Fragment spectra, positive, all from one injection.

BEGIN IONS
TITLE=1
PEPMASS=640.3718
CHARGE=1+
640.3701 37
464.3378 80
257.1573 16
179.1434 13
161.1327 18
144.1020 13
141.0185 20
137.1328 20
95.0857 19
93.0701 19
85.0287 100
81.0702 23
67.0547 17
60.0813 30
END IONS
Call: C33H54NO11+; most likely C33H53NO11 as [M+H]+. No structure assigned. Retention 4.0 min.
Ranked candidates for C33H53NO11 [M+H]+: C[N+](C)(C)CC(CC(=O)[O-])OC(=O)CCCC=CCC=CCC=CCC=CCCCCCOC1OC(C(=O)O)C(O)C(O)C1O (in silico) (14%); not listed (86%)
Annotated peaks: 60.0813 = C3H10N+; 67.0547 = C5H7+; 81.0702 = C6H9+; 85.0287 = C4H5O2+; 93.0701 = C7H9+; 95.0857 = C7H11+; 137.1328 = C10H17+; 141.0185 = C6H5O4+; 144.1020 = C7H14NO2+; 161.1327 = C12H17+; 179.1434 = C12H19O+; 464.3378 = C27H46NO5+; 640.3701 = precursor

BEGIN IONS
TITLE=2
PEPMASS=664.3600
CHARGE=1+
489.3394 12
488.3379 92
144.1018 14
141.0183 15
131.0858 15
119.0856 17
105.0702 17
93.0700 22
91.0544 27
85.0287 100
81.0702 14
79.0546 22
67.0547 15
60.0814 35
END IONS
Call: Fragments with one fitting formula: 131.0858 C10H11+, 119.0856 C9H11+, 105.0702 C8H9+, 93.0700 C7H9+, 91.0544 C7H7+, 85.0287 C4H5O2+, 81.0702 C6H9+, 79.0546 C6H7+, 67.0547 C5H7+, 60.0814 C3H10N+. Commonly read as 91.0544 (benzyl or tropylium), 85.0287 (the acylcarnitine marker), though other structures fit. Tentative formulas, best first: C35H55NO9P+ 0.11. Retention 4.1 min.

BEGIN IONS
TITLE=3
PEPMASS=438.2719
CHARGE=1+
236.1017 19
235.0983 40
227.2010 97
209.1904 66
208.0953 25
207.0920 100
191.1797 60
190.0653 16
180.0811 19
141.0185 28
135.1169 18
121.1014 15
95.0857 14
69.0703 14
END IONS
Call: C20H40NO9+; most likely C20H36O9 as [M+NH4]+. No structure assigned. Likely class: Fatty Acyls. Retention 4.1 min.
Annotated peaks: 69.0703 = C5H9+; 95.0857 = C7H11+; 121.1014 = C9H13+; 135.1169 = C10H15+; 141.0185 = C6H5O4+; 180.0811 = C13H10N+; 190.0653 = C14H8N+; 191.1797 = C14H23+; 209.1904 = C14H25O+; 227.2010 = C14H27O2+

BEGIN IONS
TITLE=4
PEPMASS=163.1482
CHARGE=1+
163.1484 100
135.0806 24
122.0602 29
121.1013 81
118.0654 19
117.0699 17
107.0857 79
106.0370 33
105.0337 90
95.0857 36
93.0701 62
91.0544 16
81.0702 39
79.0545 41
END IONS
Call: Ion formula C12H19+; adduct and structure open. Retention 4.3 min.
Annotated peaks: 79.0545 = C6H7+; 81.0702 = C6H9+; 91.0544 = C7H7+; 93.0701 = C7H9+; 95.0857 = C7H11+; 107.0857 = C8H11+; 121.1013 = C9H13+; 163.1484 = precursor

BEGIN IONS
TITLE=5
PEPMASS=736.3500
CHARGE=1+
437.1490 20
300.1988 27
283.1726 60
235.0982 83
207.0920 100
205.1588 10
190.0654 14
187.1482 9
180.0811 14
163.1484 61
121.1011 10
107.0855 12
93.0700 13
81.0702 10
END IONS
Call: Fragments with one fitting formula: 163.1484 C12H19+, 121.1011 C9H13+, 107.0855 C8H11+, 93.0700 C7H9+, 81.0702 C6H9+. Retention 4.3 min.

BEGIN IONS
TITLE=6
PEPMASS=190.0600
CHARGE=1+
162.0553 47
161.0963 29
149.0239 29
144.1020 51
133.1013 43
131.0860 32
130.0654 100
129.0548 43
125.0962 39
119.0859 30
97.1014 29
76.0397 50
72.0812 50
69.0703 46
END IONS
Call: Fragments with one fitting formula: 129.0548 C6H9O3+, 119.0859 C9H11+, 69.0703 C5H9+. Retention 4.3 min.

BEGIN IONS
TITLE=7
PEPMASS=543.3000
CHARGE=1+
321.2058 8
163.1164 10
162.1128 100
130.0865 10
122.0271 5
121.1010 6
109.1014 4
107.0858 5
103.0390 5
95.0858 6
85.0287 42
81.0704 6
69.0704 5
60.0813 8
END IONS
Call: Fragments with one fitting formula: 162.1128 C7H16NO3+, 130.0865 C6H12NO2+, 121.1010 C9H13+, 103.0390 C4H7O3+, 95.0858 C7H11+, 85.0287 C4H5O2+, 81.0704 C6H9+, 60.0813 C3H10N+. Commonly read as 85.0287 (the acylcarnitine marker), though other structures fit. Retention 4.4 min.

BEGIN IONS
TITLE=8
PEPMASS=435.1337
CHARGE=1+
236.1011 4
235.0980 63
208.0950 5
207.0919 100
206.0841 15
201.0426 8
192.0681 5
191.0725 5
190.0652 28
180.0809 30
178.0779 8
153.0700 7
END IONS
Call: C22H20ClN6O2+; most likely C22H19ClN6O2 as [M+H]+. No structure assigned. Retention 4.5 min.
Annotated peaks: 153.0700 = C12H9+; 180.0809 = C13H10N+; 190.0652 = C14H8N+; 201.0426 = C8H10ClN2O2+; 206.0841 = C14H10N2+•; 207.0919 = C14H11N2+; 235.0980 = C14H11N4+

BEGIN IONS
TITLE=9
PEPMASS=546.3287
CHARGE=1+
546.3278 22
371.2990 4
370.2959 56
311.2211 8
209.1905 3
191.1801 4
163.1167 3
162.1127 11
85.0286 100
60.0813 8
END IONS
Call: Tentative composition C27H48NO10+. Retention 4.5 min.
Annotated peaks: 60.0813 = C3H10N+; 85.0286 = C4H5O2+; 162.1127 = C7H16NO3+; 191.1801 = C14H23+; 311.2211 = C18H31O4+; 370.2959 = C21H40NO4+; 546.3278 = precursor

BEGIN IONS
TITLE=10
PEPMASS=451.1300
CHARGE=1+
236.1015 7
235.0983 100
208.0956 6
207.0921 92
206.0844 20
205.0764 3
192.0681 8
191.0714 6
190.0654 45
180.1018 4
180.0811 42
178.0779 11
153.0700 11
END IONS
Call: Tentative composition C22H20ClN6O3+. Retention 4.5 min.
Annotated peaks: 153.0700 = C12H9+; 178.0779 = C14H10+•; 180.0811 = C13H10N+; 190.0654 = C14H8N+; 206.0844 = C14H10N2+•; 207.0921 = C14H11N2+; 235.0983 = C14H11N4+

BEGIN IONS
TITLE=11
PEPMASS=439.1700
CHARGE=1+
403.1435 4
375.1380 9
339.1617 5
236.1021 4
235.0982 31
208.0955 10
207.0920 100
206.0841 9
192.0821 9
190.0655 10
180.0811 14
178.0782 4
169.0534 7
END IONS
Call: Tentative composition C25H23N6S+. Retention 4.7 min.
Annotated peaks: 180.0811 = C13H10N+; 190.0655 = C14H8N+; 192.0821 = C14H10N+; 207.0920 = C14H11N2+; 235.0982 = C14H11N4+; 339.1617 = C22H19N4+; 375.1380 = C20H19N6S+

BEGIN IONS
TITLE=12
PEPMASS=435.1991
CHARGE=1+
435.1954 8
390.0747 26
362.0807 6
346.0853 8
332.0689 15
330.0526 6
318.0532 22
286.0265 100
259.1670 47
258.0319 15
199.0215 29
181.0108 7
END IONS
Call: Tentative composition C21H32NaO8+. Much of the strong signal is not assigned to this ion. Retention 4.8 min.

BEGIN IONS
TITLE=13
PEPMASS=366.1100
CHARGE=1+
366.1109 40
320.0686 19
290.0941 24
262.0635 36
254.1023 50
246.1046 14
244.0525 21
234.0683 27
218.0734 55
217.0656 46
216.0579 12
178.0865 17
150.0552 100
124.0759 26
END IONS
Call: Precursor loses C2H6O to 320.0686, C5H8O4 to 234.0683. Fragments with one fitting formula: 124.0759 C7H10NO+. Tentative formulas, best first: C18H21ClNO5+ 0.16. Retention 4.9 min.

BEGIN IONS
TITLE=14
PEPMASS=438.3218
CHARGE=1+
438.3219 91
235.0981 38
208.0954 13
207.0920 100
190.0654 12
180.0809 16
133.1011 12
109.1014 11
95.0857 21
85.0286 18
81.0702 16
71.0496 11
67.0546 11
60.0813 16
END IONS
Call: Ion formula C25H44NO5+; adduct and structure open. A better scan would help confirm this. Retention 5.0 min.
Annotated peaks: 60.0813 = C3H10N+; 67.0546 = C5H7+; 71.0496 = C4H7O+; 81.0702 = C6H9+; 85.0286 = C4H5O2+; 95.0857 = C7H11+; 109.1014 = C8H13+; 133.1011 = C10H13+; 180.0809 = C13H10N+; 235.0981 = C13H15O4+; 438.3219 = precursor

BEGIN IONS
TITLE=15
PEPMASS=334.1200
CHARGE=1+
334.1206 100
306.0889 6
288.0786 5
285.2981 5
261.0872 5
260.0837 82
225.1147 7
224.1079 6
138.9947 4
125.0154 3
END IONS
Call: C18H21ClNO3+; most likely C18H20ClNO3 as [M+H]+. No structure assigned. Retention 5.1 min.
Annotated peaks: 138.9947 = C7H4ClO+; 224.1079 = C15H14NO+; 260.0837 = C15H15ClNO+; 288.0786 = C16H15ClNO2+; 306.0889 = C16H17ClNO3+; 334.1206 = precursor

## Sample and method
Source: Homo sapiens
MS platform: Q Exactive
Study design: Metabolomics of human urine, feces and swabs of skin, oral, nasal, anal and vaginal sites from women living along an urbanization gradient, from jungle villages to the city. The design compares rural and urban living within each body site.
Sample metadata: method: C18 positive ESI, Q Exactive; extract: methanol; clinical group: healthy; material: urine
Project: Amerindians UrbanizationGradient
Accession: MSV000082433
